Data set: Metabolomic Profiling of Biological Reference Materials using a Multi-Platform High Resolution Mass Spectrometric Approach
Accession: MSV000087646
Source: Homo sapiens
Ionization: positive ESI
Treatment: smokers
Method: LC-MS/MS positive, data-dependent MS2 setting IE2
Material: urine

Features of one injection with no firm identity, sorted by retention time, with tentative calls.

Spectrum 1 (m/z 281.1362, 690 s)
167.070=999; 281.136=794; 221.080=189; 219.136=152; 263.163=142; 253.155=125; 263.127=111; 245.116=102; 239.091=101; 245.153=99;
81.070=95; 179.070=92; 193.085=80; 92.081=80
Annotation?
Mass differences fit 2 H2O to 245.116. Small ions: 81.070 C6H9+. No confident formula. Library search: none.

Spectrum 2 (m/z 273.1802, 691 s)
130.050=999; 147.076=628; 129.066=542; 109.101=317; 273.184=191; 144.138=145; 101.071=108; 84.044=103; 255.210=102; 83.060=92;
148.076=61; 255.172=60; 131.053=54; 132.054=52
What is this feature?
Tentatively N-octanoylglutamine, CCCCCCCC(=O)NC(CCC(N)=O)C(=O)O (C13H24N2O4, [M+H]+). Class: Carboxylic acids and derivatives. Confidence 0.63.
Peak formulas, by exact mass: 273.184: C13H25N2O4+ precursor; 148.076: C9H10NO+; 147.076: C5H11N2O3+; 144.138: C8H18NO+; 130.050: C5H8NO3+; 129.066: C5H9N2O2+; 109.101: C8H13+; 101.071: C4H9N2O+; 84.044: C4H6NO+; 83.060: C4H7N2+
Candidates for C13H24N2O4 [M+H]+, with the chance of each: N-octanoylglutamine, CCCCCCCC(=O)NC(CCC(N)=O)C(=O)O: 0.63; none of these: 0.37

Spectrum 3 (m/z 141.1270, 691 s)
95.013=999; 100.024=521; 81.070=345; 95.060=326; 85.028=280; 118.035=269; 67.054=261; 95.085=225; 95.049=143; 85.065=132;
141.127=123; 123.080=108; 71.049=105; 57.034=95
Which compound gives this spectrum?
The ion is C9H17O+.

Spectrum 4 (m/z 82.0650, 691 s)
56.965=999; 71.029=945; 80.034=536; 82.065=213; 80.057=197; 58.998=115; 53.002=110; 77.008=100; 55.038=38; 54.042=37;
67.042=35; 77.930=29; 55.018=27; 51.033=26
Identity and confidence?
The ion is C5H8N+. Another ion of the same compound would help confirm this. Much of the strong signal is not assigned to this ion.

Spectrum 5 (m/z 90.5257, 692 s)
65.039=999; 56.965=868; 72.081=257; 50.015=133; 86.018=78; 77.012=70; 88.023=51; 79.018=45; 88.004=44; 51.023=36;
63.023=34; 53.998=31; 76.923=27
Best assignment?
No confident formula. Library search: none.

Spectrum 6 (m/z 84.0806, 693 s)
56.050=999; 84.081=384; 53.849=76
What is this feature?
C5H10N+; most likely C5H9N as [M+H]+. No structure assigned. A better scan would help confirm this. Confidence 0.91.
Peak formulas, by exact mass: 84.081: C5H10N+ precursor; 56.050: C3H6N+
Candidates for C5H9N [M+H]+, with the chance of each: Pentanenitrile, CCCCC#N: 0.29; 2-Methylbutyronitrile, CCC(C)C#N: 0.05; 1-methyl-1-azaspiro[2.2]pentane, CN1CC12CC2: 0.03; none of these: 0.63

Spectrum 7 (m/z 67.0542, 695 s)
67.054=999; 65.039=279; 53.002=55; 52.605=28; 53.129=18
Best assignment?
The ion is C5H7+. May be an in-source fragment.

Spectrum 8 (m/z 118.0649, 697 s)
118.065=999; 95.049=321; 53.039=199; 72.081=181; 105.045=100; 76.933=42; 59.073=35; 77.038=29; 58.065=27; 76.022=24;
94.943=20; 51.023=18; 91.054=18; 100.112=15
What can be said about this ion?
The ion is C8H8N+.

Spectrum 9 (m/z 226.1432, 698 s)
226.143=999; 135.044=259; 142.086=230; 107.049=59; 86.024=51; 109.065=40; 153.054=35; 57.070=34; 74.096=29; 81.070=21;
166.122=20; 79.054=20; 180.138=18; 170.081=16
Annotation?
The ion is C12H20NO3+. Confidence 0.99.
Peak formulas, by exact mass: 226.143: C12H20NO3+ precursor; 180.138: C11H18NO+; 170.081: C8H12NO3+; 166.122: C10H16NO+; 153.054: C8H9O3+; 142.086: C7H12NO2+; 109.065: C7H9O+; 107.049: C7H7O+; 86.024: C3H4NO2+; 81.070: C6H9+; 79.054: C6H7+; 74.096: C4H12N+; 57.070: C4H9+

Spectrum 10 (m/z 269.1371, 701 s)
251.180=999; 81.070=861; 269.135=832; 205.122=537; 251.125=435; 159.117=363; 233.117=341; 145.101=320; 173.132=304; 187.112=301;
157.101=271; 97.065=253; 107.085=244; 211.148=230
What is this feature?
Tentative composition C14H21O5+. Confidence 0.83.
Peak formulas, by exact mass: 233.117: C14H17O3+; 205.122: C13H17O2+; 187.112: C13H15O+; 173.132: C13H17+; 159.117: C12H15+; 157.101: C12H13+; 145.101: C11H13+; 107.085: C8H11+; 97.065: C6H9O+; 81.070: C6H9+

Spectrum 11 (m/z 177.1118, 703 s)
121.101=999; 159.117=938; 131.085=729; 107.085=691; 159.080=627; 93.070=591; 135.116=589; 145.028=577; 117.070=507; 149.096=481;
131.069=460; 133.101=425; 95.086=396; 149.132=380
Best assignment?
Tentative composition C8H17O4+. May be an in-source fragment.

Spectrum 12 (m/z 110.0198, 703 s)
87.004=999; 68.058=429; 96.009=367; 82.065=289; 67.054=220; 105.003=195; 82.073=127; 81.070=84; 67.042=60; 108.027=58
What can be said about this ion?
Probably not a sample metabolite as such: magnesium adduct ion, MgC2H4N3O+. A better scan would help confirm this. Confidence 0.90.

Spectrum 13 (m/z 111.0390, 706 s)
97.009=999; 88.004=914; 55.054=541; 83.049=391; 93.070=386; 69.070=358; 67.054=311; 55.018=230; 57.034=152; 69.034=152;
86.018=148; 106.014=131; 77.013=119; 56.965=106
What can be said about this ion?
No confident formula. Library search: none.

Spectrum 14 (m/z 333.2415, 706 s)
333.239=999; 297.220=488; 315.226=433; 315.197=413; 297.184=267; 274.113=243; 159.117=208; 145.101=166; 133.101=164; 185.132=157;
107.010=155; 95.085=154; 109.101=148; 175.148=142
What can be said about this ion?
Mass differences fit 2 H2O to 297.220. Small ions: 159.117 C12H15+, 145.101 C11H13+, 133.101 C10H13+, 109.101 C8H13+, 95.085 C7H11+. No confident formula. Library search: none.

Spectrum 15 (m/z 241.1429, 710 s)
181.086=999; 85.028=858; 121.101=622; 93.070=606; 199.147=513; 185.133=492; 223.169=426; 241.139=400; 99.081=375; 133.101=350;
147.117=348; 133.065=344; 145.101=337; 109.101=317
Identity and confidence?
Tentative composition C13H21O4+. A better scan would help confirm this. Confidence 0.79.
Peak formulas, by exact mass: 181.086: C10H13O3+; 147.117: C11H15+; 145.101: C11H13+; 133.101: C10H13+; 121.101: C9H13+; 109.101: C8H13+; 99.081: C6H11O+; 93.070: C7H9+; 85.028: C4H5O2+

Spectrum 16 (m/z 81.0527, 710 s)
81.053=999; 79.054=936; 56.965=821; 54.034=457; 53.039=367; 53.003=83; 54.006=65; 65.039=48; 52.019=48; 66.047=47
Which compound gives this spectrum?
No confident formula. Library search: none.

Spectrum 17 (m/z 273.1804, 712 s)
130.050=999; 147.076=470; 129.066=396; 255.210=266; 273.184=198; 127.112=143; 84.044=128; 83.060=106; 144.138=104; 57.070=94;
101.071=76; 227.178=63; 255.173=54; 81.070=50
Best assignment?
Tentatively N-octanoylglutamine, CCCCCCCC(=O)NC(CCC(N)=O)C(=O)O (C13H24N2O4, [M+H]+). Class: Carboxylic acids and derivatives. Confidence 0.63.
Peak formulas, by exact mass: 147.076: C5H11N2O3+; 144.138: C8H18NO+; 130.050: C5H8NO3+; 129.066: C5H9N2O2+; 127.112: C8H15O+; 101.071: C4H9N2O+; 84.044: C4H6NO+; 83.060: C4H7N2+; 81.070: C6H9+; 57.070: C4H9+
Candidates for C13H24N2O4 [M+H]+, with the chance of each: N-octanoylglutamine, CCCCCCCC(=O)NC(CCC(N)=O)C(=O)O: 0.63; none of these: 0.37

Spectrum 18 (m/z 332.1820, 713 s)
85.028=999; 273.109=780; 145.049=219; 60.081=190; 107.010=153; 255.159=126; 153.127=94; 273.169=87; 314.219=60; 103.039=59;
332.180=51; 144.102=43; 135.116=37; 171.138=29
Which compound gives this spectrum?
C17H27NNaO4+; most likely C17H27NO4 as [M+Na]+. No structure assigned. Class: Fatty Acyls. A better scan would help confirm this. Confidence 0.71.
Peak formulas, by exact mass: 332.180: C17H27NNaO4+ precursor; 273.109: C14H18NaO4+; 255.159: C14H23O4+; 153.127: C10H17O+; 145.049: C6H9O4+; 144.102: C7H14NO2+; 107.010: C4H4NaO2+; 103.039: C4H7O3+; 85.028: C4H5O2+; 60.081: C3H10N+

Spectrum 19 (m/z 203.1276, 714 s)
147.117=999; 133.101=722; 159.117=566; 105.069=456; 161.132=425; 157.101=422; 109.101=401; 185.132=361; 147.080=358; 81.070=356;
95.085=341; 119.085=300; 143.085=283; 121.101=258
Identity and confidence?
C10H19O4+; most likely C10H18O4 as [M+H]+. No structure assigned.

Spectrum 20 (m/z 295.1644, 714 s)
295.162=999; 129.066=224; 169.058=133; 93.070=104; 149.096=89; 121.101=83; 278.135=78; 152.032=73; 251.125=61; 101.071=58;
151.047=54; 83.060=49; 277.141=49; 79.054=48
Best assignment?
Small ions: 149.096 C10H13O+, 129.066 C5H9N2O2+, 121.101 C9H13+, 101.071 C4H9N2O+, 93.070 C7H9+, 83.060 C4H7N2+, 79.054 C6H7+. No confident formula. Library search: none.

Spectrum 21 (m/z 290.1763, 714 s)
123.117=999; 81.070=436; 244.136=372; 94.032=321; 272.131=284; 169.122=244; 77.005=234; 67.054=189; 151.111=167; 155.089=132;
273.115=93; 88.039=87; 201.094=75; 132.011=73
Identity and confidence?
Small ions: 169.122 C10H17O2+, 151.111 C10H15O+, 123.117 C9H15+, 88.039 C3H6NO2+, 81.070 C6H9+, 67.054 C5H7+. No confident formula. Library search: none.

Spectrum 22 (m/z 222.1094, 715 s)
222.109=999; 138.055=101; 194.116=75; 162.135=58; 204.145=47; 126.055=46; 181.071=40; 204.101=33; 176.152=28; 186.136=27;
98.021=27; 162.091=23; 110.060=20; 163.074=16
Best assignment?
The ion is C10H17NNaO3+. Another ion of the same compound would help confirm this.

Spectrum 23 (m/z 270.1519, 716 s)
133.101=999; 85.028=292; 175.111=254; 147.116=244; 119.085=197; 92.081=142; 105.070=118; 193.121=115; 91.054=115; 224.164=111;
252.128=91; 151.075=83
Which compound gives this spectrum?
Candidate ion formulas, none certain: C14H24NO2S+ (score 0.90, explains 87%). The first would be C14H23NO2S as [M+H]+. If C14H24NO2S+: assigned ions: 224.164 C13H22NO2+, 193.121 C12H17O2+, 175.111 C12H15O+, 151.075 C9H11O2+, 147.116 C11H15+, 133.101 C10H13+, 119.085 C9H11+, 105.070 C8H9+, 91.054 C7H7+, 85.028 C4H5O2+. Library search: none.

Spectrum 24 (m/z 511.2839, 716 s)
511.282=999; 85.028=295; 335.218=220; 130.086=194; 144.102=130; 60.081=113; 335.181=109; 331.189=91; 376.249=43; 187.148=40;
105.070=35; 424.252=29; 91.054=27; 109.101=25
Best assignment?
Small ions: 144.102 C7H14NO2+, 130.086 C6H12NO2+, 109.101 C8H13+, 105.070 C8H9+, 91.054 C7H7+, 85.028 C4H5O2+, 60.081 C3H10N+. Commonly read as 85.028 (the acylcarnitine marker), though other structures fit. Candidate ion formulas, none certain: C22H43N2O11+ (score 0.12, explains 85%). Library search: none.

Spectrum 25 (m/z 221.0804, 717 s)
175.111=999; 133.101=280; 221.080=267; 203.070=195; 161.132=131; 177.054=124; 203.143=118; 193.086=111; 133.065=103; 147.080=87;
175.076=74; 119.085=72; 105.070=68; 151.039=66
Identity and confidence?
The ion is C12H13O4+.

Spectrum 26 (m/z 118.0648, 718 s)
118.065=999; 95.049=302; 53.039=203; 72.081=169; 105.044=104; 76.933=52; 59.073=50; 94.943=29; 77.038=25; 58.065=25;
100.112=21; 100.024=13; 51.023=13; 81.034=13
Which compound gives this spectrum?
The ion is C8H8N+.

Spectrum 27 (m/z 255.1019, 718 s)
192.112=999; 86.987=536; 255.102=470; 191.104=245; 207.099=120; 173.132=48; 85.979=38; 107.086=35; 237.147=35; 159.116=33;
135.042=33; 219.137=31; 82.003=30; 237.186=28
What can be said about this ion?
Mass differences fit CH4S to 207.099. Candidate ion formulas, none certain: C11H20NaO3S+ (score 0.09, explains 77%). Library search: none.

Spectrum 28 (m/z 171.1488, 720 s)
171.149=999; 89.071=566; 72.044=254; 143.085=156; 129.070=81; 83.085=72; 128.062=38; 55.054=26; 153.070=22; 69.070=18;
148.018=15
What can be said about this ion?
C9H19N2O+; most likely C9H18N2O as [M+H]+. No structure assigned. Confidence 0.89.
Peak formulas, by exact mass: 171.149: C9H19N2O+ precursor; 89.071: C3H9N2O+; 83.085: C6H11+; 72.044: C3H6NO+; 55.054: C4H7+
Candidates for C9H18N2O [M+H]+, with the chance of each: 3-Cyclohexyl-1,1-dimethylurea, CN(C)C(=O)NC1CCCCC1: 0.36; none of these: 0.64

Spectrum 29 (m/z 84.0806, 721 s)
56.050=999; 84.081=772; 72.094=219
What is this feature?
The ion is C5H10N+. A better scan would help confirm this. Confidence 0.97.
Peak formulas, by exact mass: 84.081: C5H10N+ precursor; 56.050: C3H6N+
